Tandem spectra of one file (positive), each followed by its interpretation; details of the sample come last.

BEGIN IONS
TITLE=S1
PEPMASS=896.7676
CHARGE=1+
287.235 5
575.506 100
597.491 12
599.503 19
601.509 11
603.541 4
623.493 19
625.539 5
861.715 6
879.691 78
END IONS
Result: The ion is C57H102NO6+. Observed at 1621 s.

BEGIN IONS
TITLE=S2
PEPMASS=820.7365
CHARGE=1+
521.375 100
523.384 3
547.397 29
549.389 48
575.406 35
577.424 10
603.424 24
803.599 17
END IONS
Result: The ion is C51H98NO6+. A better scan would help confirm this. Some main peaks are unassigned, so the spectrum may be mixed. Observed at 1623 s.

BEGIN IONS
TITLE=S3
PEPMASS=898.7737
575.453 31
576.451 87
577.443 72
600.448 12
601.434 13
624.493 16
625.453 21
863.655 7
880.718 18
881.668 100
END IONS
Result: The ion is C57H102NO6+. The selected precursor is its M+2 isotope peak. Observed at 1624 s.

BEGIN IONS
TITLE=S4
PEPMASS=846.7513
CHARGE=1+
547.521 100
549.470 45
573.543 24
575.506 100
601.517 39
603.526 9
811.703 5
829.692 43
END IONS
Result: Best ion formula, uncertain: C53H100NO6+. Observed at 1624 s.

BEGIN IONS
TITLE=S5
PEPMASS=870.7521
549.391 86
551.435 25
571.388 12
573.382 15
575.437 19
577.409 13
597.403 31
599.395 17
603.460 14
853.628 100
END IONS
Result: Best ion formula, uncertain: C55H100NO6+. Some main peaks are unassigned, so the spectrum may be mixed. Observed at 1626 s.

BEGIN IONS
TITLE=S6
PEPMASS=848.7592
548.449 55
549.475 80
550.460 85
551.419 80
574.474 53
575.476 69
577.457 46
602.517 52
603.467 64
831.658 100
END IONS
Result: Best ion formula, uncertain: C53H100NO6+. The selected precursor is its M+2 isotope peak. Observed at 1626 s.

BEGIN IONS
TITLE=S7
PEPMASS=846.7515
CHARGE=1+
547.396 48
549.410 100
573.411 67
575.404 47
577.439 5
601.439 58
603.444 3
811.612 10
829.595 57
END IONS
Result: The ion is C53H100NO6+. A better scan would help confirm this. Some main peaks are unassigned, so the spectrum may be mixed. Observed at 1632 s.

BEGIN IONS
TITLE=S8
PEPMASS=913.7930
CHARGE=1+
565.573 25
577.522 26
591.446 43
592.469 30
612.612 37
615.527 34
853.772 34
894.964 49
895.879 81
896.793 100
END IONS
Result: The ion is C57H105N2O6+. Another ion of the same compound would help confirm this. Observed at 1632 s.

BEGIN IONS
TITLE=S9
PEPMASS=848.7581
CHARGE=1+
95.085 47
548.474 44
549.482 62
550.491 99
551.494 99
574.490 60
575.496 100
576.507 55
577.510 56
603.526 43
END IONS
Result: The ion is C53H100NO6+. The selected precursor is its M+2 isotope peak. Observed at 1633 s.

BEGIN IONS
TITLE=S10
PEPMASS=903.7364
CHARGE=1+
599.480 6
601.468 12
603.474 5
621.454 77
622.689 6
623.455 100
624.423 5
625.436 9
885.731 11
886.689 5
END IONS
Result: The ion is C57H100NaO6+. A better scan would help confirm this. Observed at 1634 s.

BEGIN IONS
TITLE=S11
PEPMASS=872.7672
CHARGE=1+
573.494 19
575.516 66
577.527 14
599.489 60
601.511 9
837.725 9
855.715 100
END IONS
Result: The ion is C55H102NO6+. Observed at 1636 s.

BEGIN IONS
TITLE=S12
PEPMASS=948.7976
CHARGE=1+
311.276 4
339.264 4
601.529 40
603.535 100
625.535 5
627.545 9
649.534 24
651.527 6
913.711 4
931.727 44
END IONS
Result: Ion C61H106NO6+, likely [M+NH4]+ of C61H102O6; structure open. Observed at 1639 s.

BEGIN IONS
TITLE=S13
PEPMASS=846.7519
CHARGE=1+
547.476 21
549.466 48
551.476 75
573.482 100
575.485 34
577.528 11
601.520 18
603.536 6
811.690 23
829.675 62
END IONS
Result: The ion is C53H100NO6+. A better scan would help confirm this. Some main peaks are unassigned, so the spectrum may be mixed. Observed at 1640 s.

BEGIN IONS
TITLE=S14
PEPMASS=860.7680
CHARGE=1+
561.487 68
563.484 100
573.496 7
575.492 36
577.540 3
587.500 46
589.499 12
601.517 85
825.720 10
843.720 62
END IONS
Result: The ion is C54H102NO6+. Observed at 1642 s.

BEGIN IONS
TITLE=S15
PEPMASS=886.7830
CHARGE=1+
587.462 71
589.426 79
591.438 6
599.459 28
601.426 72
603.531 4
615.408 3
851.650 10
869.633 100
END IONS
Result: Best ion formula, uncertain: C56H104NO6+. Some main peaks are unassigned, so the spectrum may be mixed. Observed at 1642 s.

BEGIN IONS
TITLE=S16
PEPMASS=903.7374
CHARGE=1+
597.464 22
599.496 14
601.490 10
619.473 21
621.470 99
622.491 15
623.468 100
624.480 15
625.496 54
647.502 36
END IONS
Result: The ion is C57H100NaO6+. A better scan would help confirm this. Observed at 1643 s.

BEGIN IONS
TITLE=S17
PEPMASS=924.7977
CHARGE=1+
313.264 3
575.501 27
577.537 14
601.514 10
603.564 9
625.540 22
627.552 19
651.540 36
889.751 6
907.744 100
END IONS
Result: The ion is C59H106NO6+. Observed at 1645 s.

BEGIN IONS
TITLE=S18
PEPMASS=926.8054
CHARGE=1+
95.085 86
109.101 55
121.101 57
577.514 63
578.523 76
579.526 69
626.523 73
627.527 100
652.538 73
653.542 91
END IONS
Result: The ion is C59H106NO6+. The selected precursor is its M+2 isotope peak. Observed at 1646 s.

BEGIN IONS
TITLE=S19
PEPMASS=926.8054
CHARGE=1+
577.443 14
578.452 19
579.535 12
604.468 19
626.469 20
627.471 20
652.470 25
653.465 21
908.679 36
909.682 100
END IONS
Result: Best ion formula, uncertain: C59H106NO6+. The selected precursor is its M+2 isotope peak. Observed at 1646 s.

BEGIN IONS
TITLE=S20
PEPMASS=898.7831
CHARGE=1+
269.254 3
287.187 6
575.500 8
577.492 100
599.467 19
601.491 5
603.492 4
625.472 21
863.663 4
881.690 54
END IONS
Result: Best ion formula, uncertain: C57H104NO6+. Some main peaks are unassigned, so the spectrum may be mixed. Observed at 1649 s.

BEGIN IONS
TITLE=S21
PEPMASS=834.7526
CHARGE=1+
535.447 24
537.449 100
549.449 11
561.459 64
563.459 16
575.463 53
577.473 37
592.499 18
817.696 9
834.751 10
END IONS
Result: The ion is C52H100NO6+. A better scan would help confirm this. Observed at 1649 s.

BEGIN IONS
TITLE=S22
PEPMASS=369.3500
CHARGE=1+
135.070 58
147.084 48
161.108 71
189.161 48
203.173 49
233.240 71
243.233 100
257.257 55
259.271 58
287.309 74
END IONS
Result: The ion is C27H45+. A better scan would help confirm this. Some main peaks are unassigned, so the spectrum may be mixed. Observed at 1650 s.

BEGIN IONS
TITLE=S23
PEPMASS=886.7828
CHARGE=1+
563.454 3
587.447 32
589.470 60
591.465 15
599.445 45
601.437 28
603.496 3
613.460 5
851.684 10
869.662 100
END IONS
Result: Best ion formula, uncertain: C56H104NO6+. Some main peaks are unassigned, so the spectrum may be mixed. Observed at 1651 s.

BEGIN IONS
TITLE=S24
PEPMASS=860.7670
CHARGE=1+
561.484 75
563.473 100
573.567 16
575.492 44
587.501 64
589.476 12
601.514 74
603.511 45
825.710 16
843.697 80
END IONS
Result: The ion is C54H102NO6+. Observed at 1651 s.

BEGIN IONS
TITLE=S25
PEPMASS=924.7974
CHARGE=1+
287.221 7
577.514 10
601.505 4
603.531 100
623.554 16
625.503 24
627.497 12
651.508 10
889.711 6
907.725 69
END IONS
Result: Best ion formula, uncertain: C59H106NO6+. Observed at 1653 s.

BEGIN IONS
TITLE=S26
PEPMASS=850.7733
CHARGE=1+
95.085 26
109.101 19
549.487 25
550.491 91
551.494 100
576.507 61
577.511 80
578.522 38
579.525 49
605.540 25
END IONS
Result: The ion is C53H102NO6+. The selected precursor is its M+2 isotope peak. Observed at 1655 s.

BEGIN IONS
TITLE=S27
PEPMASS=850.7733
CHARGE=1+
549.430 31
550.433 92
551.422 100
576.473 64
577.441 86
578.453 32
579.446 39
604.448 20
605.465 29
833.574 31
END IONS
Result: Best ion formula, uncertain: C53H102NO6+. The selected precursor is its M+2 isotope peak. Observed at 1655 s.

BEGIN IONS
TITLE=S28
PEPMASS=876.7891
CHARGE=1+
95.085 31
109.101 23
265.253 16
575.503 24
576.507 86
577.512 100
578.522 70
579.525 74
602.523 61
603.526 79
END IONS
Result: Best ion formula, uncertain: C55H104NO6+. The selected precursor is its M+2 isotope peak. Observed at 1655 s.

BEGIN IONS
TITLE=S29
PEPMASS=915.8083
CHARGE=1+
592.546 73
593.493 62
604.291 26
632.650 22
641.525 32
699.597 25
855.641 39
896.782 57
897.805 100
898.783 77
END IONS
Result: The ion is C57H107N2O6+. Another ion of the same compound would help confirm this. Observed at 1657 s.

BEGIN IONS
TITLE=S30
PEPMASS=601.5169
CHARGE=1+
95.085 58 C7H11+
97.101 19 C7H13+
109.101 39 C8H13+
121.101 30 C9H13+
123.117 22 C9H15+
135.117 29 C10H15+
149.132 17 C11H17+
263.237 23 C18H31O+
265.252 17 C18H33O+
601.519 100 C39H69O4+ (precursor)
END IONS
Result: Best ion formula, uncertain: C39H69O4+. Observed at 1657 s.

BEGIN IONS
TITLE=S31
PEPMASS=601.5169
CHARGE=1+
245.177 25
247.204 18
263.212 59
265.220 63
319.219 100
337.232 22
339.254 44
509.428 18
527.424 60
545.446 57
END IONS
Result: Best ion formula, uncertain: C39H69O4+. A better scan would help confirm this. Some main peaks are unassigned, so the spectrum may be mixed. Observed at 1657 s.

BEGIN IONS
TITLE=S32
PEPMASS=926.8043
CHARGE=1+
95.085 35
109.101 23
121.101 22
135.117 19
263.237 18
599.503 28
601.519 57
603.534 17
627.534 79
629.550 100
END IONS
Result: Best ion formula, uncertain: C59H106NO6+. Observed at 1660 s.

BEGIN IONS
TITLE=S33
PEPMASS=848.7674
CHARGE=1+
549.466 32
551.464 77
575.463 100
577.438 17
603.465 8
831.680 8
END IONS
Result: Best ion formula, uncertain: C53H102NO6+. Some main peaks are unassigned, so the spectrum may be mixed. Observed at 1661 s.

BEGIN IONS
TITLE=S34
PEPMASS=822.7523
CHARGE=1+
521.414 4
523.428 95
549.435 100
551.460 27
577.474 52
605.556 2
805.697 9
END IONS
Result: Best ion formula, uncertain: C51H100NO6+. A better scan would help confirm this. Some main peaks are unassigned, so the spectrum may be mixed. Observed at 1662 s.

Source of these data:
Organism: Homo sapiens
MS platform: LTQ Velos ETD
Run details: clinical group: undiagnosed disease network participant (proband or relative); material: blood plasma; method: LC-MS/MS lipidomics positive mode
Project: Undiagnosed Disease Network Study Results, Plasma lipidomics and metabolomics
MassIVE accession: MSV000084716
